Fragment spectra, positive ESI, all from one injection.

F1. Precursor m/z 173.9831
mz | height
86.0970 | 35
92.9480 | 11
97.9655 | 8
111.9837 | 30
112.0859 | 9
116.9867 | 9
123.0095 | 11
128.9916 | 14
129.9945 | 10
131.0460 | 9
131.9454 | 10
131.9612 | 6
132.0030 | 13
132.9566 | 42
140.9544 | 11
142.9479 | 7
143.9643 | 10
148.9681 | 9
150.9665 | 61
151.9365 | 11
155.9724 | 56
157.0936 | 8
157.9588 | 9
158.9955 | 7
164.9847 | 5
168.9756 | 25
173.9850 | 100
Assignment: Losses from the precursor: H2O to 155.9724. Eluted at 56 s.

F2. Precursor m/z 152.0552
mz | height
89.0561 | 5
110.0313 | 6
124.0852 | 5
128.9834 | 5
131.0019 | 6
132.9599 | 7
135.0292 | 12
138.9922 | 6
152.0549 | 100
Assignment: Tentative composition C5H6N5O+. Eluted at 62 s.

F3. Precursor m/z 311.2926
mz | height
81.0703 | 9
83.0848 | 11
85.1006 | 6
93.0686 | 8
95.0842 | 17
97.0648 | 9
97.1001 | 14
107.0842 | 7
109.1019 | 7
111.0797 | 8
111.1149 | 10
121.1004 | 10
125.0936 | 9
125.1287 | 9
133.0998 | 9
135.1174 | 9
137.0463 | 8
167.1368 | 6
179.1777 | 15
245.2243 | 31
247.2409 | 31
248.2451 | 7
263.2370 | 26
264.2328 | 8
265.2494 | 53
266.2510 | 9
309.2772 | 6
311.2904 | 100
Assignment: Probably FA 18:1 ethyl ester, C20H38O2, as [M+H]+. Eluted at 61 s.
Annotated peaks: 81.0703 = C6H9+ | 83.0848 = C6H11+ | 85.1006 = C6H13+ | 93.0686 = C7H9+ | 95.0842 = C7H11+ | 97.0648 = C6H9O+ | 97.1001 = C7H13+ | 107.0842 = C8H11+ | 111.0797 = C7H11O+ | 111.1149 = C8H15+ | 121.1004 = C9H13+ | 125.0936 = C8H13O+ | 133.0998 = C10H13+ | 179.1777 = C13H23+ | 245.2243 = C18H29+ (loss of C2H10O2) | 247.2409 = C18H31+ (loss of C2H8O2) | 263.2370 = C18H31O+ (loss of C2H8O) | 265.2494 = C18H33O+ (loss of C2H6O) | 311.2904 = C20H39O2+ precursor

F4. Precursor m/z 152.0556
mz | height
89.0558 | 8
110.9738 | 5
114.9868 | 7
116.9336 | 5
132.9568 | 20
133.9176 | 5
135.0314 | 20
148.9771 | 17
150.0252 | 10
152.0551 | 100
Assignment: Ion formula C5H6N5O+; adduct and structure open. This scan alone may not settle the call. Eluted at 55 s.

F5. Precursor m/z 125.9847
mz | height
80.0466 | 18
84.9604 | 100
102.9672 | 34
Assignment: Likely calcium adduct ion: CaC3H4NO2+. Eluted at 60 s.

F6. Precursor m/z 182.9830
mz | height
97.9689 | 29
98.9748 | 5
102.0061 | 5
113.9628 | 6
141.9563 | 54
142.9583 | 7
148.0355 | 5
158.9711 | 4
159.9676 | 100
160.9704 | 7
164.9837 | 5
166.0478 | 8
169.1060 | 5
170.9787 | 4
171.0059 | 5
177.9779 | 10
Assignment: Reads as inorganic or metal-containing ion. Eluted at 57 s.

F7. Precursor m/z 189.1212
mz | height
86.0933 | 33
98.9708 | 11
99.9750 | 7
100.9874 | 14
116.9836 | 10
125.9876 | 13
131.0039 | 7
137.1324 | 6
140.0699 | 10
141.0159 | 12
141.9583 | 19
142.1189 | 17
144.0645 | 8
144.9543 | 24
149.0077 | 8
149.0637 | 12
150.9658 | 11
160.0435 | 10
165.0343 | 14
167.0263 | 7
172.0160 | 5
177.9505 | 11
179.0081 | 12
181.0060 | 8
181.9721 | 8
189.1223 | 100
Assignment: Ion formula C8H17N2O3+; adduct and structure open. This scan alone may not settle the call. Some main peaks are unassigned, so the spectrum may be mixed. Eluted at 59 s.

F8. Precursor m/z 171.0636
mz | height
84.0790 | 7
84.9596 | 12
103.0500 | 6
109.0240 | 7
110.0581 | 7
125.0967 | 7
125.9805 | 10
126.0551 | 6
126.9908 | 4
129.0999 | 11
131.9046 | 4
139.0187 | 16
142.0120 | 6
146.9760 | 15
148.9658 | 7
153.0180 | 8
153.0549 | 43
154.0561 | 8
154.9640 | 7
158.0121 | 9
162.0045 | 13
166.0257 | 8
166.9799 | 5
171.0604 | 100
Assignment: Low-mass fragments fit 126.0551 C6H8NO2+. Eluted at 57 s.

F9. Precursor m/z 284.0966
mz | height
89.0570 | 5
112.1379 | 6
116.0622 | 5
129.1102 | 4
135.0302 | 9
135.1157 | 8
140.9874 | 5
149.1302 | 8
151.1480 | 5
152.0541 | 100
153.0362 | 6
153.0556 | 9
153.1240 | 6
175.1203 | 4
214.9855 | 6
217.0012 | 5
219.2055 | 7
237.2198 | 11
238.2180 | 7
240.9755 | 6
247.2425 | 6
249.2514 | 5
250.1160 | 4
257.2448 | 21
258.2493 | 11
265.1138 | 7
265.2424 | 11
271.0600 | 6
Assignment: Tentative composition C10H14N5O5+. Eluted at 56 s.

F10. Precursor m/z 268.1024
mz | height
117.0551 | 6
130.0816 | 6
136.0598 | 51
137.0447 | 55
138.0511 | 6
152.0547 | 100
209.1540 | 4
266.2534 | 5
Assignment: Losses from the precursor: C5H8O4 to 136.0598. Eluted at 54 s.

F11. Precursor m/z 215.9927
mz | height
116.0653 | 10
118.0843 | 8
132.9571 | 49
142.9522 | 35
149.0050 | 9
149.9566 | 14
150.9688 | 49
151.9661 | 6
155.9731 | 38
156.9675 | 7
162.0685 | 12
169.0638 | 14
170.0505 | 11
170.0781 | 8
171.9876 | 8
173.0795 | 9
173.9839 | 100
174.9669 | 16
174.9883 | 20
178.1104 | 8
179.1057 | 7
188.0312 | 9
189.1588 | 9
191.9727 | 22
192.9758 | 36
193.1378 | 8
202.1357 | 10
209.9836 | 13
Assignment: Reads as inorganic or metal-containing ion. This scan alone may not settle the call. Eluted at 62 s.

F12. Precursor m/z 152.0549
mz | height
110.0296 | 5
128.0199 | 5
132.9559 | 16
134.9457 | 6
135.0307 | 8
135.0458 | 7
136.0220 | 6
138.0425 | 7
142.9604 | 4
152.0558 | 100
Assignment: Ion formula C5H6N5O+; adduct and structure open. This scan alone may not settle the call. Eluted at 54 s.

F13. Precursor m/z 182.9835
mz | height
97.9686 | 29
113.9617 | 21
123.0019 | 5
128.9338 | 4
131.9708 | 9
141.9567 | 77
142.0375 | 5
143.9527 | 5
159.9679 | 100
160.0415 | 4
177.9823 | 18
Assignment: Reads as inorganic or metal-containing ion. Eluted at 55 s.

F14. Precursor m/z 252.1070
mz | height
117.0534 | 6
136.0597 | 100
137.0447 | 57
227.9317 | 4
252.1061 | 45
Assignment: Tentatively Deoxyadenosine, Nc1ncnc2c1ncn2C1CC(O)C(CO)O1 (C10H13N5O3, [M+H]+). Eluted at 62 s.
Annotated peaks: 117.0534 = C5H9O3+ | 136.0597 = C5H6N5+ | 137.0447 = C5H5N4O+ | 252.1061 = C10H14N5O3+ precursor
Ranked candidates for C10H13N5O3 [M+H]+: Deoxyadenosine, Nc1ncnc2c1ncn2C1CC(O)C(CO)O1, p=57% | 5'-deoxyadenosine, CC1OC(n2cnc3c(N)ncnc32)C(O)C1O, p=4% | cordycepin, Nc1ncnc2c1ncn2C1OC(CO)CC1O, p=4% | other, p=35%

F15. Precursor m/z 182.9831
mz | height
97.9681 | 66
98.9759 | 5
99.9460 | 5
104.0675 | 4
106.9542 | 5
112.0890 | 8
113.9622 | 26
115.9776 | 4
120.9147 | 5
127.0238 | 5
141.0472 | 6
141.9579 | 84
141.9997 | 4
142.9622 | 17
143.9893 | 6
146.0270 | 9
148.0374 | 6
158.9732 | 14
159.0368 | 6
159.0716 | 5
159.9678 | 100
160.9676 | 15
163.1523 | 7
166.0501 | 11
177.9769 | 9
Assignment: Reads as inorganic or metal-containing ion. Eluted at 56 s.

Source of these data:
Organism or sample type: Mus musculus
MS platform: maXis
Preparation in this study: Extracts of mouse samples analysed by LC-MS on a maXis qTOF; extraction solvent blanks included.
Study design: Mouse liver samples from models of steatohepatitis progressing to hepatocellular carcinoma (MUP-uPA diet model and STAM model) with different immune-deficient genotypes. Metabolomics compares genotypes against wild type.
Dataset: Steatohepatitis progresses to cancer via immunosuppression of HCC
